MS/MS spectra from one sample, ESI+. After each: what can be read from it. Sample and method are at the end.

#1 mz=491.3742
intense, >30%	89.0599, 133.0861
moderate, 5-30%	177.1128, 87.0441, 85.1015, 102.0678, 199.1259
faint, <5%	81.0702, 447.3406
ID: Small ions: 133.0861 C6H13O3+, 89.0599 C4H9O2+, 87.0441 C4H7O2+, 85.1015 C6H13+. Often a marker: 133.0861 (polyethylene glycol unit), 89.0599 (polyethylene glycol unit); isomers are possible. Formula: undetermined. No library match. It comes off at 11.7 min.

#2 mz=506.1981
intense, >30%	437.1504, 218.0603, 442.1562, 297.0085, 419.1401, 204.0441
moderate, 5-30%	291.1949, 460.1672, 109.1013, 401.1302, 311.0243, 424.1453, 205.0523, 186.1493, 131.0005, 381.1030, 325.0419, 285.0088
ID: Small ions: 109.1013 C8H13+. Formula: undetermined. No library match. It comes off at 11.6 min.

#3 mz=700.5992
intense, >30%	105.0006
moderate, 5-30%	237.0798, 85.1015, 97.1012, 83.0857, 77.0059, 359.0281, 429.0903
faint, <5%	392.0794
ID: Small ions: 97.1012 C7H13+, 85.1015 C6H13+, 83.0857 C6H11+. Formula: undetermined. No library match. It comes off at 11.8 min.

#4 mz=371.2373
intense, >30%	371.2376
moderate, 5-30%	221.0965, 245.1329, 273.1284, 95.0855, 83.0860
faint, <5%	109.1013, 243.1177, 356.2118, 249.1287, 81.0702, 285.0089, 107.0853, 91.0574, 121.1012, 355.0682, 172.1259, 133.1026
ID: Formula candidates: C27H31O+ (score 0.71, explains 64%). Assuming C27H31O+: peaks explained: 273.1284 C20H17O+, 245.1329 C19H17+, 243.1177 C19H15+, 221.0965 C16H13O+, 121.1012 C9H13+, 109.1013 C8H13+, 107.0853 C8H11+, 95.0855 C7H11+, 83.0860 C6H11+, 81.0702 C6H9+. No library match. It comes off at 11.6 min.

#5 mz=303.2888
intense, >30%	89.0599, 107.0704 [C4H11O3+ (C14H28 lost)]
moderate, 5-30%	85.1014 [C6H13+]
ID: [M+H]+ of C18H38O3; a weak lead is 2-(2-tetradecoxyethoxy)ethanol, CCCCCCCCCCCCCCOCCOCCO or something close to it. Estimated probability 0.52. It comes off at 11.4 min.
Structure candidates for C18H38O3 [M+H]+, most likely first: 2-(2-tetradecoxyethoxy)ethanol, CCCCCCCCCCCCCCOCCOCCO (0.52) | not listed (0.48)

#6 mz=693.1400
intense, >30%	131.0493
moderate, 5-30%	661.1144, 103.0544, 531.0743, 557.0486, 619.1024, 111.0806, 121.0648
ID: Mass differences fit CH4O to 661.1144. Small ions: 121.0648 C8H9O+, 111.0806 C7H11O+, 103.0544 C8H7+. Formula: undetermined. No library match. It comes off at 11.9 min.

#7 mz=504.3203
intense, >30%	407.3372 [C22H47O6+ (H3NO3S lost)], 89.0599 [C4H9O2+], 133.0860 [C6H13O3+]
moderate, 5-30%	239.1491 [C10H23O6+], 85.1014 [C6H13+], 177.1123 [C8H17O4+], 257.2476 [C16H33O2+]
faint, <5%	97.1014 [C7H13+], 301.2728
ID: [M+NH4]+ of C22H46O9S; probably C12-alkyl-5-ethoxy-sulfate, CCCCCCCCCCCCOCCOCCOCCOCCOCCOS(=O)(=O)O or a near isomer. Estimated probability 0.74. It comes off at 11.2 min.
Structure candidates for C22H46O9S [M+NH4]+, most likely first: C12-alkyl-5-ethoxy-sulfate, CCCCCCCCCCCCOCCOCCOCCOCCOCCOS(=O)(=O)O (0.74) | not listed (0.26)

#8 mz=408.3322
intense, >30%	89.0599, 195.1229 [C8H19O5+], 133.0860, 391.3423
moderate, 5-30%	85.1014 [C6H13+], 177.1123, 151.0968 [C6H15O4+], 107.0704 [C4H11O3+]
faint, <5%	97.1014 [C7H13+]
ID: [M+NH4]+ of C21H42O6; a weak lead is 2-[2-[2-(2-dodecoxyethoxy)ethoxy]ethoxy]ethyl formate, CCCCCCCCCCCCOCCOCCOCCOCCOC=O or something close to it. Likely class: Carboxylic acids and derivatives. Estimated probability 0.54. It comes off at 11.3 min.
Structure candidates for C21H42O6 [M+NH4]+, most likely first: 2-[2-[2-(2-dodecoxyethoxy)ethoxy]ethoxy]ethyl formate, CCCCCCCCCCCCOCCOCCOCCOCCOC=O (0.54) | not listed (0.46)

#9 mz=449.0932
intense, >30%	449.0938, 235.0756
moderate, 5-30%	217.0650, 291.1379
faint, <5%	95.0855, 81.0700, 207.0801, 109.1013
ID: Formula candidates: C24H19Cl2N4O+ (score 0.32, explains 94%); C21H22ClN2O5S+ (score 0.11, explains 91%). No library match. It comes off at 11.2 min.

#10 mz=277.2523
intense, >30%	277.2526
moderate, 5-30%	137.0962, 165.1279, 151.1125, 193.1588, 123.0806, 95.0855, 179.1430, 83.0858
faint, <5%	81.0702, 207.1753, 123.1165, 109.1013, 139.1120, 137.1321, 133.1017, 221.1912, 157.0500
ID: Small ions: 165.1279 C11H17O+, 139.1120 C9H15O+, 137.1321 C10H17+, 137.0962 C9H13O+, 133.1017 C10H13+, 123.1165 C9H15+, 123.0806 C8H11O+, 109.1013 C8H13+, 95.0855 C7H11+, 83.0858 C6H11+, 81.0702 C6H9+. Formula: undetermined. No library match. It comes off at 11.4 min.

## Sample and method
Source given for the study: environmental samples
Mass spectrometer: Q-Exactive
Preparation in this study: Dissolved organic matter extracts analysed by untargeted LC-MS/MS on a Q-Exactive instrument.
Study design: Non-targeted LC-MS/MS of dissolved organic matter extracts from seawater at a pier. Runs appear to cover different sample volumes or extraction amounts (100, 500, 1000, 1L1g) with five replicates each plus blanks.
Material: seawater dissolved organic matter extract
Method: Q-Exactive LC-MS/MS
Title: DOM Scripps Pier - 02162016
Tags: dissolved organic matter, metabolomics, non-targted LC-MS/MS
